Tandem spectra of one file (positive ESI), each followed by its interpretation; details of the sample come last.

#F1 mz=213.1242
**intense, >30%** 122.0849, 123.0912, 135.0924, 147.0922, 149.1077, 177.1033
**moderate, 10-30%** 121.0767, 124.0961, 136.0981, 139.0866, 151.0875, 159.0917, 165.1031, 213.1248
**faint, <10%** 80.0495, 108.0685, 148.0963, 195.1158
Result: Ion C10H17N2O3+, likely [M+H]+ of C10H16N2O3; structure open. Class: Diazines. (p = 0.99). Retention time: 46 s.
Peaks:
80.0495 C5H6N+
121.0767 C7H9N2+
122.0849 C7H10N2+•
135.0924 C8H11N2+
139.0866 C7H11N2O+
147.0922 C9H11N2+
149.1077 C9H13N2+
151.0875 C8H11N2O+
165.1031 C9H13N2O+
177.1033 C10H13N2O+
213.1248 C10H17N2O3+ precursor
Candidates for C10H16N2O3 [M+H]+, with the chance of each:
4-(5,6-dimethylpyrazin-2-yl)butane-1,2,3-triol, Cc1ncc(CC(O)C(O)CO)nc1C, p=13%
Cc1cnc(C)c(CC(O)C(O)CO)n1 (in silico), p=6%
Cc1cnc(CC(O)C(O)CO)c(C)n1 (in silico), p=3%
none of these, p=78%

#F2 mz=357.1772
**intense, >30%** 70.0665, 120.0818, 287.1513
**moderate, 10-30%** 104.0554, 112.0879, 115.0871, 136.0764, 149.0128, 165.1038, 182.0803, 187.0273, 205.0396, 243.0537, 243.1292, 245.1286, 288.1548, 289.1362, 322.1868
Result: Small ions: 120.0818 C8H10N+, 115.0871 C5H11N2O+, 70.0665 C4H8N+. Commonly read as 120.0818 (phenylalanine immonium), 70.0665 (proline immonium), though other structures fit. Retention time: 217 s.

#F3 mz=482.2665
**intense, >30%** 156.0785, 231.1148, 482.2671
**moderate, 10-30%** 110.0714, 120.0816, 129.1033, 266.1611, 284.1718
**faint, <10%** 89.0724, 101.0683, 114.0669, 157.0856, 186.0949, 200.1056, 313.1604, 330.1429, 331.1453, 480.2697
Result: Small ions: 120.0816 C8H10N+, 110.0714 C5H8N3+, 89.0724 C3H9N2O+. Commonly read as 120.0816 (phenylalanine immonium), 110.0714 (histidine immonium), though other structures fit. Retention time: 219 s.

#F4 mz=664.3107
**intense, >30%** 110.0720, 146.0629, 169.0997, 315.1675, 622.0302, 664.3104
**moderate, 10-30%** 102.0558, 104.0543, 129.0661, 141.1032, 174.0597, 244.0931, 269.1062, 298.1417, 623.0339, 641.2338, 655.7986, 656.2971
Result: Small ions: 129.0661 C5H9N2O2+, 102.0558 C4H8NO2+. Retention time: 220 s.

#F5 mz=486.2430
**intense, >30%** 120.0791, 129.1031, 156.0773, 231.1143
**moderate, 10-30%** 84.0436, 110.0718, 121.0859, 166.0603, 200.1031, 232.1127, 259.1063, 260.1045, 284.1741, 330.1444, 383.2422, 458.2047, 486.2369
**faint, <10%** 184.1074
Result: Small ions: 156.0773 C6H10N3O2+, 121.0859 C5H13O3+, 110.0718 C5H8N3+. Commonly read as 110.0718 (histidine immonium), though other structures fit. Retention time: 220 s.

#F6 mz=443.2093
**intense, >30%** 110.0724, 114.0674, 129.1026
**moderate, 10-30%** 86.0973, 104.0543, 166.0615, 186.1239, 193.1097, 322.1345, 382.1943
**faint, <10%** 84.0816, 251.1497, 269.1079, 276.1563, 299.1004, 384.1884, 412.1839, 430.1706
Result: Small ions: 86.0973 C5H12N+, 84.0816 C5H10N+. Retention time: 227 s.

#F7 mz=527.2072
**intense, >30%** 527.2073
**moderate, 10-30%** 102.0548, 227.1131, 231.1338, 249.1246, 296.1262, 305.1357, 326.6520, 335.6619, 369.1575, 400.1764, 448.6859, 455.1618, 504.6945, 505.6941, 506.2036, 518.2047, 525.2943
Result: Small ions: 102.0548 C4H8NO2+. Retention time: 228 s.

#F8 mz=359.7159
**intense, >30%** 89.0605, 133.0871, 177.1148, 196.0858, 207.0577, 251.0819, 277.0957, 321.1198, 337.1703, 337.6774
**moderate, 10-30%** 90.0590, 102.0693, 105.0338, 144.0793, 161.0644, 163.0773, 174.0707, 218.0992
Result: Small ions: 133.0871 C6H13O3+, 89.0605 C4H9O2+. Commonly read as 133.0871 (polyethylene glycol unit), 89.0605 (polyethylene glycol unit), though other structures fit. Retention time: 244 s.

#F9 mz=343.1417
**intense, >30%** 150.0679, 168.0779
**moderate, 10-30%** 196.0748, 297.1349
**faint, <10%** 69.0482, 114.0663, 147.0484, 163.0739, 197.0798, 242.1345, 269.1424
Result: Candidate ion formulas, none certain: C17H19N4O4+ (score 0.72, explains 81%). If right, neutral C17H18N4O4, [M+H]+. Assuming C17H19N4O4+: fragments: 297.1349 C16H17N4O2+, 269.1424 C15H17N4O+, 168.0779 C7H10N3O2+, 150.0679 C7H8N3O+, 114.0663 C4H8N3O+. Retention time: 250 s.

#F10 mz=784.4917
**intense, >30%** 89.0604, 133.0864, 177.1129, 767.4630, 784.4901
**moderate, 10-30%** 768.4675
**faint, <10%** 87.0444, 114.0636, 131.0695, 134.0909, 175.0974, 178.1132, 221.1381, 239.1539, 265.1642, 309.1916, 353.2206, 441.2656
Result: Likely HO-PEG17-OH, OCCOCCOCCOCCOCCOCCOCCOCCOCCOCCOCCOCCOCCOCCOCCOCCOCCO (C34H70O18, [M+NH4]+). Class: Organooxygen compounds. (p = 0.80). Retention time: 252 s.
Peaks:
87.0444 C4H7O2+
89.0604 C4H9O2+ (*CCOCCO)
133.0864 C6H13O3+ (*CCOCCOCCO)
175.0974 C8H15O4+
177.1129 C8H17O4+ (*CCOCCOCCOCCO)
309.1916 C14H29O7+ (*CCOCCOCCOCCOCCOCCOCCO)
784.4901 C34H74NO18+ precursor
Candidates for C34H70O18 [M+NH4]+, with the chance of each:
HO-PEG17-OH, OCCOCCOCCOCCOCCOCCOCCOCCOCCOCCOCCOCCOCCOCCOCCOCCOCCO, p=80%
none of these, p=20%

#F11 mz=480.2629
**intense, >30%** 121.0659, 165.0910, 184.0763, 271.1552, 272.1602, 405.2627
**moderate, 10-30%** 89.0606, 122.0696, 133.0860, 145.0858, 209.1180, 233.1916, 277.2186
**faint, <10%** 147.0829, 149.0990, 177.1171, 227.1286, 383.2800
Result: Small ions: 121.0659 C8H9O+, 89.0606 C4H9O2+. Retention time: 397 s.

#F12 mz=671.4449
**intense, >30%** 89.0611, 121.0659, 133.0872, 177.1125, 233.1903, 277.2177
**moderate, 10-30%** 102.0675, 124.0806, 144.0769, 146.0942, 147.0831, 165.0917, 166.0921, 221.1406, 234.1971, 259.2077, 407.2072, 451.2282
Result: Small ions: 144.0769 C5H10N3O2+, 133.0872 C6H13O3+, 121.0659 C8H9O+, 89.0611 C4H9O2+. Commonly read as 133.0872 (polyethylene glycol unit), 89.0611 (polyethylene glycol unit), though other structures fit. Retention time: 429 s.

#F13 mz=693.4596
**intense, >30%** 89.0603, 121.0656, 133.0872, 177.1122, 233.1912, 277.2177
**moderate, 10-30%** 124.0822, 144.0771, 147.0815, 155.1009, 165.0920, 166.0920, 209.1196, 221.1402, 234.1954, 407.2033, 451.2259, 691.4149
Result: Small ions: 144.0771 C5H10N3O2+, 133.0872 C6H13O3+, 89.0603 C4H9O2+. Commonly read as 133.0872 (polyethylene glycol unit), 89.0603 (polyethylene glycol unit), though other structures fit. Retention time: 429 s.

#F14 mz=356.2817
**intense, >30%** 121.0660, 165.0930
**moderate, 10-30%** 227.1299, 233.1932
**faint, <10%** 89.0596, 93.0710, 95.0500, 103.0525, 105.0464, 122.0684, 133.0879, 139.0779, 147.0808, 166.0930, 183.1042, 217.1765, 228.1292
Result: Tentatively CC(C)(C)CC(C)(C)c1ccc(OCCOCCOCCO)cc1 (C20H34O4, [M+NH4]+). (p = 0.69). Retention time: 434 s.
Peaks:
93.0710 C7H9+
95.0500 C6H7O+
121.0660 C8H9O+
147.0808 C10H11O+
165.0930 C10H13O2+
227.1299 C12H19O4+
Candidates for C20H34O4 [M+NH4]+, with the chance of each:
CC(C)(C)CC(C)(C)c1ccc(OCCOCCOCCO)cc1, p=69%
none of these, p=31%

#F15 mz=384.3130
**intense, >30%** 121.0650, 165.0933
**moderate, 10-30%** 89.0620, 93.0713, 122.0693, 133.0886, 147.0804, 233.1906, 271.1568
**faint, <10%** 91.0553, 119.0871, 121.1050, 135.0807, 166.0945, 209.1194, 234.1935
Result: Ion C22H42NO4+, likely [M+NH4]+ of C22H38O4; structure open. (p = 0.82). Retention time: 435 s.
Peaks:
91.0553 C7H7+
93.0713 C7H9+
119.0871 C9H11+
121.0650 C8H9O+
135.0807 C9H11O+
209.1194 C12H17O3+

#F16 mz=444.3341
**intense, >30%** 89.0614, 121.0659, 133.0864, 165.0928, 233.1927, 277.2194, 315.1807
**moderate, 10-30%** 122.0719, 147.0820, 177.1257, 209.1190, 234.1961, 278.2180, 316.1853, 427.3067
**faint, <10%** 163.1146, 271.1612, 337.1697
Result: Tentatively CC(C)(C)CC(C)(C)c1ccc(OCCOCCOCCOCCOCCO)cc1 (C24H42O6, [M+NH4]+). Class: Benzene and substituted derivatives. (p = 0.68). Retention time: 436 s.
Peaks:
121.0659 C8H9O+
147.0820 C10H11O+
165.0928 C10H13O2+
209.1190 C12H17O3+
233.1927 C16H25O+
315.1807 C16H27O6+
427.3067 C24H43O6+
Candidates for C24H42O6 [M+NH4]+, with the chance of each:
CC(C)(C)CC(C)(C)c1ccc(OCCOCCOCCOCCOCCO)cc1, p=68%
CCCCCC(C)(C)c1ccc(OCCOCCOCCOCCOCCO)cc1, p=4%
none of these, p=28%

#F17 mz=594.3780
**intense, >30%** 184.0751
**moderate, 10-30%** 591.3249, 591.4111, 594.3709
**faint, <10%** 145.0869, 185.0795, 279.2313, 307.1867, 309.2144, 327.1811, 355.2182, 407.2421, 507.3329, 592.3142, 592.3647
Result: Best ion formula, uncertain: C29H57NO9P+. (p = 0.77). Retention time: 446 s.
Peaks:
184.0751 C5H15NO4P+

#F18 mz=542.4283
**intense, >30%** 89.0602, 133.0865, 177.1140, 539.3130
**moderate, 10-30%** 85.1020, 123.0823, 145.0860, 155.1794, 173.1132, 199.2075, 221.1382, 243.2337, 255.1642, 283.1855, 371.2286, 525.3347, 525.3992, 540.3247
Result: Ion C27H60NO9+, likely [M+NH4]+ of C27H56O9; structure open. (p = 0.73). Retention time: 449 s.
Peaks:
85.1020 C6H13+
89.0602 C4H9O2+
123.0823 C8H11O+
133.0865 C6H13O3+
145.0860 C7H13O3+
177.1140 C8H17O4+
199.2075 C13H27O+
243.2337 C15H31O2+
371.2286 C16H35O9+
Candidates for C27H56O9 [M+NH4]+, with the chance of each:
CCCCCCCCCCCOCCOCCOCCOCCOCCOCCOCCOCCO, p=13%
none of these, p=87%

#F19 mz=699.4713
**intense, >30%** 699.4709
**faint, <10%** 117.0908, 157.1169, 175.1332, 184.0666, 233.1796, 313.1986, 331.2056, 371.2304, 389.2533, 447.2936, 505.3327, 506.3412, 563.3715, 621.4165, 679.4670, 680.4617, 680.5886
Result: Precursor loses HF to 679.4670. Retention time: 574 s.

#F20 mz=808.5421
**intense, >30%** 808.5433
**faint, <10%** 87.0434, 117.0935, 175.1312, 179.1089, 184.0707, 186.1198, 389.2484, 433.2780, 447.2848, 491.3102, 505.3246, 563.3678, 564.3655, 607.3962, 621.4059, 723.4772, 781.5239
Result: Unassigned. Retention time: 604 s.

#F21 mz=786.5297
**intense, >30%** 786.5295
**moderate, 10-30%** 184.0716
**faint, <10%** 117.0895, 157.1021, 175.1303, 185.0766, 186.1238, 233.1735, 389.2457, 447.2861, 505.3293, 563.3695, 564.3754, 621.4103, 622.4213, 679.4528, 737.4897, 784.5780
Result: Small ions: 157.1021 C12H13+. Retention time: 607 s.

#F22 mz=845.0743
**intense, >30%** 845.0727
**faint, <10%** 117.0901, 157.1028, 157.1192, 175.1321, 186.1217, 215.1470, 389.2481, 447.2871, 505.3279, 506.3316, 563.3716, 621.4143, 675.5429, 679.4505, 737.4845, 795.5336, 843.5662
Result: Small ions: 157.1028 C12H13+. Retention time: 630 s.

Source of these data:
Source given for the study: food metagenome
MS platform: maXis
Material: food
Method: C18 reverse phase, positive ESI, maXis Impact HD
Extract: ethanol-water
Title: GFOP - Food - Plate1-26;28
Accession: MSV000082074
